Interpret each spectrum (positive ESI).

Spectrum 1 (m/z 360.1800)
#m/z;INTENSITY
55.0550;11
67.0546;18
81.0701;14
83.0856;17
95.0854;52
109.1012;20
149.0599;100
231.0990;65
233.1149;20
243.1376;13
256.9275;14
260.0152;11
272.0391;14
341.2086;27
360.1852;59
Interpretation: Ion formula probably C20H26NO5+. Eluted at 4.0 min.

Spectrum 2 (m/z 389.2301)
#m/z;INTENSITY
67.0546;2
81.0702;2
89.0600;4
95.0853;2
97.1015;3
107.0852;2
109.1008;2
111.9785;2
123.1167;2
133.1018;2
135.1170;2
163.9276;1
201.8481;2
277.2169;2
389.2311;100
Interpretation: Ion formula probably C23H33O5+. This scan alone may not settle the call. Eluted at 4.2 min.

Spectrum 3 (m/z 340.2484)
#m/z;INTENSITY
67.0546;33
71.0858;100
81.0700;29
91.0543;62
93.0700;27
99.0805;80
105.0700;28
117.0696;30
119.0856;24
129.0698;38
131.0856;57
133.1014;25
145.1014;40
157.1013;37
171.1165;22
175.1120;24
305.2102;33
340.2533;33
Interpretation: Likely formula C19H30O4 ([M+NH4]+, ion C19H34NO4+). This scan alone may not settle the call. Eluted at 4.1 min.

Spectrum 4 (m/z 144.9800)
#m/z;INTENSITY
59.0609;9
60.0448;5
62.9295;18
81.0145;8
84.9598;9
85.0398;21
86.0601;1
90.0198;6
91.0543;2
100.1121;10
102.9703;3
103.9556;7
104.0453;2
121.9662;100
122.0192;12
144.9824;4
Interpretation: Unknown. Eluted at 4.0 min.

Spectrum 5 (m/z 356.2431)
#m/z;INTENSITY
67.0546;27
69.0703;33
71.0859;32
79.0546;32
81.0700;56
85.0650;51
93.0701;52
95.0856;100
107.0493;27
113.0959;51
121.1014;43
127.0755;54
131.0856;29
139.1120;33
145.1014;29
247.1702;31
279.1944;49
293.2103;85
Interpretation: Ion formula probably C19H34NO5+. Eluted at 3.8 min.

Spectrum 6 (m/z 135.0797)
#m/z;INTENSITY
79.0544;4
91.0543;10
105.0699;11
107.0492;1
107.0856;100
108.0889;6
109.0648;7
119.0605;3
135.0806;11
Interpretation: Losses from the precursor: CO to 107.0856, CH2O to 105.0699. Likely formula C9H10O ([M+H]+, ion C9H11O+). Likely class: Benzene and substituted derivatives. Eluted at 3.8 min.
Candidates for C9H10O [M+H]+, with the chance of each: 3,4-Dimethylbenzaldehyde, Cc1ccc(C=O)cc1C (0.15); 2,4-Dimethylbenzaldehyde, Cc1ccc(C=O)c(C)c1 (0.07); 3,5-Dimethylbenzaldehyde, Cc1cc(C)cc(C=O)c1 (0.04); other (0.74)

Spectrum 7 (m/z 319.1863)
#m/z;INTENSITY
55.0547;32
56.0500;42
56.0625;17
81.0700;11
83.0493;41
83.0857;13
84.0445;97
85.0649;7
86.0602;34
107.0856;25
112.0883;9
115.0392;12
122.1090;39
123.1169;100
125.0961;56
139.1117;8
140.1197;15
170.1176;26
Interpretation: Likely formula C14H23NO6 ([M+NH4]+, ion C14H27N2O6+). This ion alone may not settle the call. Eluted at 3.9 min.

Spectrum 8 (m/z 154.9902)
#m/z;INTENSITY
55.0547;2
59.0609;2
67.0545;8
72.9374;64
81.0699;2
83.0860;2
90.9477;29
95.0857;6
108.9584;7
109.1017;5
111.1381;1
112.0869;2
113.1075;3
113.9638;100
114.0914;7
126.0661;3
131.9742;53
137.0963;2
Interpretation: Reads as inorganic or metal-containing ion. Eluted at 4.1 min.

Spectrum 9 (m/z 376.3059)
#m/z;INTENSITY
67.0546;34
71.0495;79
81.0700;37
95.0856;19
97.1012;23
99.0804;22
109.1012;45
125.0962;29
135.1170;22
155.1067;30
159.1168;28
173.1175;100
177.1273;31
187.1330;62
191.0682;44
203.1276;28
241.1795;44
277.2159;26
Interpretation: Likely formula C20H38O5 ([M+NH4]+, ion C20H42NO5+). Likely class: Fatty Acyls. Eluted at 4.0 min.

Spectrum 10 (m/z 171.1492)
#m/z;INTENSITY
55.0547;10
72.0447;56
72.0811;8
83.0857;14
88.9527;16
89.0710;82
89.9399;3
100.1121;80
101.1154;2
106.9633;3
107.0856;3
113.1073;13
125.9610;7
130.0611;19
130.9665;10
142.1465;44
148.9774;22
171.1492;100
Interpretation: Likely formula C9H18N2O ([M+H]+, ion C9H19N2O+). Eluted at 3.9 min.
Candidates for C9H18N2O [M+H]+, with the chance of each: 3-Cyclohexyl-1,1-dimethylurea, CN(C)C(=O)NC1CCCCC1 (0.33); 1-Cyclohexyl-3-ethylurea, CCNC(=O)NC1CCCCC1 (0.04); other (0.63)

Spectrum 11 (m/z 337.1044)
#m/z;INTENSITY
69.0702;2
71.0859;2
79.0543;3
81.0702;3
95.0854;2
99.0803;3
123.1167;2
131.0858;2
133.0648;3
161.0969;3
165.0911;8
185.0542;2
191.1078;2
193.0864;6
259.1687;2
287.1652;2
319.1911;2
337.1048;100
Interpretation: Likely formula C18H18O5 ([M+Na]+, ion C18H18NaO5+). This scan alone may not settle the call. Eluted at 4.1 min.

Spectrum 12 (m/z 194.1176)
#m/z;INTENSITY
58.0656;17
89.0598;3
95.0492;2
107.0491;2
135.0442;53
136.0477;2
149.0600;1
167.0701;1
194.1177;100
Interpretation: Losses from the precursor: C3H9N to 135.0442. Likely formula C11H16NO2 ([M]+, ion C11H16NO2+). Eluted at 4.1 min.
Candidates for C11H16NO2 [M]+, with the chance of each: (4-carboxyphenyl)methyl-trimethylazanium, C[N+](C)(C)Cc1ccc(C(=O)O)cc1 (0.57); (3-carboxyphenyl)methyl-trimethylazanium, C[N+](C)(C)Cc1cccc(C(=O)O)c1 (0.06); other (0.37)

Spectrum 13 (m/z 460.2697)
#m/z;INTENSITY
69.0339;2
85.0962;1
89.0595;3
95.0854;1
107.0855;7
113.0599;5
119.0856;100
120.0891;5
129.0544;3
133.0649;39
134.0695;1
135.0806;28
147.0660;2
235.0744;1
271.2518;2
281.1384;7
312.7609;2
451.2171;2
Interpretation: Likely formula C26H34O6 ([M+NH4]+, ion C26H38NO6+). Eluted at 4.1 min.

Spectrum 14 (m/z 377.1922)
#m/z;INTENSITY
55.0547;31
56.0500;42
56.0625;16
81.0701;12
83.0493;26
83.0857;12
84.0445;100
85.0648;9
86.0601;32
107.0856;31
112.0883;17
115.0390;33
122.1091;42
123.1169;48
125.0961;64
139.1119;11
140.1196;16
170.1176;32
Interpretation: Ion formula probably C19H30NaO6+. This scan alone may not settle the call. Eluted at 3.9 min.

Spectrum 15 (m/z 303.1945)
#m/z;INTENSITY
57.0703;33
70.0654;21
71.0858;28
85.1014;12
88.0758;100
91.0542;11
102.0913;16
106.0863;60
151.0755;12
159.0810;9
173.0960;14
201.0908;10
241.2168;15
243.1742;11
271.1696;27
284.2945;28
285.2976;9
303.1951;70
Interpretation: Losses from the precursor: CH4O to 271.1696, C2H4O2 to 243.1742. By mass alone: 88.0758 C4H10NO+, 85.1014 C6H13+, 71.0858 C5H11+, 70.0654 C4H8N+, 57.0703 C4H9+. Possible markers: 70.0654 (proline immonium). Eluted at 3.9 min.

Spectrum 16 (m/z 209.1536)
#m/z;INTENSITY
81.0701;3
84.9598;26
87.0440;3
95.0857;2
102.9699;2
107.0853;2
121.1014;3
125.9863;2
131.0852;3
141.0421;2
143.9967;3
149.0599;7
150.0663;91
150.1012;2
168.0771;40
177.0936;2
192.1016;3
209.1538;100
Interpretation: Ion formula C13H21O2+; adduct and structure open. This scan alone may not settle the call. Eluted at 4.0 min.

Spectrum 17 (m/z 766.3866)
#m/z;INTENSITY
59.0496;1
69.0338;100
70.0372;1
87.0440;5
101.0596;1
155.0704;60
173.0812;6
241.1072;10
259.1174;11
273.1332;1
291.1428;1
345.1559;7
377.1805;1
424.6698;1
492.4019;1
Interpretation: Ion formula probably C35H60NO17+. Eluted at 4.1 min.

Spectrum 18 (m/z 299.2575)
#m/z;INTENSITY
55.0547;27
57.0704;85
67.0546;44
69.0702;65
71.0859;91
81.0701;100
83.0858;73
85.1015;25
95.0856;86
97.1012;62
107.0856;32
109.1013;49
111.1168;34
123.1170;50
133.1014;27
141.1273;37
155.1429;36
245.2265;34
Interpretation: Losses from the precursor: 3 H2O to 245.2265. Likely formula C18H34O3 ([M+H]+, ion C18H35O3+). Likely class: Fatty Acyls. Eluted at 4.1 min.
Candidates for C18H34O3 [M+H]+, with the chance of each: 9-Oxooctadecanoic acid, CCCCCCCCCC(=O)CCCCCCCC(=O)O (0.30); 10-Oxooctadecanoic acid, CCCCCCCCC(=O)CCCCCCCCC(=O)O (0.05); FA 18:1+1O, CCCCCCCCC1OC1CCCCCCCC(=O)O (0.04); other (0.61)

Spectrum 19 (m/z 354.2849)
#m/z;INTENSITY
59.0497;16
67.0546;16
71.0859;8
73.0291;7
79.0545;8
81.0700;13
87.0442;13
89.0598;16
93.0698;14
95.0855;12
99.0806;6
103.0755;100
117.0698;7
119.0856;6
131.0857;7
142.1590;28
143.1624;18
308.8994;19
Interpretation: Ion formula probably C17H40NO6+. This scan alone may not settle the call. Eluted at 4.0 min.

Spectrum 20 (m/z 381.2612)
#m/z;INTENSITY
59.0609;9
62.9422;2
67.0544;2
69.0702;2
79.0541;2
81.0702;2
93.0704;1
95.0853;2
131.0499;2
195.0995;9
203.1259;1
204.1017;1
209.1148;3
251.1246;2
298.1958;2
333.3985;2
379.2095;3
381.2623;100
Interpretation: Ion formula probably C22H37O5+. This scan alone may not settle the call. Eluted at 4.0 min.

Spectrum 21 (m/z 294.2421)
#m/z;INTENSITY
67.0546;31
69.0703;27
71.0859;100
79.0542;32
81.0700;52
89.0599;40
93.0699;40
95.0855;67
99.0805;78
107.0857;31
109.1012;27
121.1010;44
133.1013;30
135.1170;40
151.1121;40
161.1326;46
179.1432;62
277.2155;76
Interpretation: Losses from the precursor: NH3 to 277.2155. Tentatively the lipid FA 18:3;O amide (C18H31NO2, [M+H]+). Eluted at 4.1 min.

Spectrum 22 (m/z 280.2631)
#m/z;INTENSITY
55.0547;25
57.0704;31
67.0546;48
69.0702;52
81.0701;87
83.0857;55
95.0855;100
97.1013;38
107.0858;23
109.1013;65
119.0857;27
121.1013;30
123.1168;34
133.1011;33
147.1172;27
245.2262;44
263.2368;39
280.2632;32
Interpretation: Losses from the precursor: NH3 to 263.2368, H2O + NH3 to 245.2262. Tentatively the lipid FA 18:2 amide (C18H33NO, [M+H]+). Eluted at 4.1 min.

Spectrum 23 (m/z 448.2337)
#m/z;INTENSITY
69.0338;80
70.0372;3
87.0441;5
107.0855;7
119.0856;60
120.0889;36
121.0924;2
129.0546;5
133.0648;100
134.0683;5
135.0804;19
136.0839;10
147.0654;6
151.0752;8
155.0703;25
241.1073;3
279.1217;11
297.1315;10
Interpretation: Ion formula probably C24H34NO7+. This scan alone may not settle the call. Eluted at 3.8 min.

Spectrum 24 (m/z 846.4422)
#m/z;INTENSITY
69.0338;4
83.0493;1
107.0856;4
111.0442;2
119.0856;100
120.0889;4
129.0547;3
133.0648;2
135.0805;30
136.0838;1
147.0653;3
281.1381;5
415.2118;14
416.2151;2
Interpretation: Ion formula probably C48H64NO12+. This ion alone may not settle the call. Eluted at 3.9 min.

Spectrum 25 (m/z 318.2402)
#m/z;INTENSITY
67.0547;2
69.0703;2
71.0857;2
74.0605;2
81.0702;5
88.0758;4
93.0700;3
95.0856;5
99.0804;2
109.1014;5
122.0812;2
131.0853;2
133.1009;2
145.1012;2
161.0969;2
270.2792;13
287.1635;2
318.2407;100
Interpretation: By mass alone: 109.1014 C8H13+, 95.0856 C7H11+, 93.0700 C7H9+, 88.0758 C4H10NO+, 81.0702 C6H9+. Eluted at 4.0 min.

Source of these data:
Source given for the study: environmental samples
Mass spectrometer: Q Exactive
Preparation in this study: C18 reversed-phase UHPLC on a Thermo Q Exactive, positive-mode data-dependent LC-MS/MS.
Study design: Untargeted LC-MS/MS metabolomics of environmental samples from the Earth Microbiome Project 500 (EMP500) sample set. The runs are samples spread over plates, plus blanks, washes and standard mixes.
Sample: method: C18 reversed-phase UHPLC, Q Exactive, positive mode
Project: EMP 500 Metabolomics
